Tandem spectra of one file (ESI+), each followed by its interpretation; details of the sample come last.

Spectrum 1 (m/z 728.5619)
339.289;5 <C21H39O3+>, 390.270;5, 587.543;5 <C39H71O3+>, 728.562;100 <C41H79NO7P+ precursor>, 728.569;98
Call: C41H79NO7P+; most likely C41H78NO7P as [M+H]+. No structure assigned. Class: Glycerophospholipids. tR 12.4 min.

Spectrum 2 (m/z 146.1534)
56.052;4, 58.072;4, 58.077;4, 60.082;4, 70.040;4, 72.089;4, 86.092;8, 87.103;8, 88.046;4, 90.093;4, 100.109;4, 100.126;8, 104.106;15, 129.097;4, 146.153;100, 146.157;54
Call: Ion formula probably C8H20NO+. tR 17.1 min.

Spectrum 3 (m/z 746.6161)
184.066;13, 604.523;6, 605.524;13 <C35H74O5P+>, 746.606;87, 746.614;87 <C41H85N3O6P+ precursor>, 746.626;100 <C41H85N3O6P+ precursor>
Call: C41H85N3O6P+; most likely C41H81N2O6P as [M+NH4]+. No structure assigned. tR 11.5 min.

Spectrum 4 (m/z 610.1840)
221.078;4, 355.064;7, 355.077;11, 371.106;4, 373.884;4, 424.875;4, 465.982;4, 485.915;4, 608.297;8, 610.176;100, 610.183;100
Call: Reads as siloxane background ion. This scan alone may not settle the call. tR 18.1 min.

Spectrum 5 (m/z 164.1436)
55.061;4, 56.909;4, 106.032;9, 120.081;13 <C8H10N+ loss of C3H8>, 135.104;18, 164.140;100, 164.145;44
Call: [M+H]+ of C11H17N; best candidate, uncertain: N,N-diethyl-4-methylaniline, CCN(CC)c1ccc(C)cc1. tR 18.9 min.
Possible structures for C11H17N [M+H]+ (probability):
N,N-diethyl-4-methylaniline, CCN(CC)c1ccc(C)cc1: 0.65
N,N-diethyl-3-methylaniline, CCN(CC)c1cccc(C)c1: 0.09
none of these: 0.26

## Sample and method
Species: Homo sapiens
Preparation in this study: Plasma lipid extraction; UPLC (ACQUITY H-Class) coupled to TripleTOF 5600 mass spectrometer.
Material: plasma
Project: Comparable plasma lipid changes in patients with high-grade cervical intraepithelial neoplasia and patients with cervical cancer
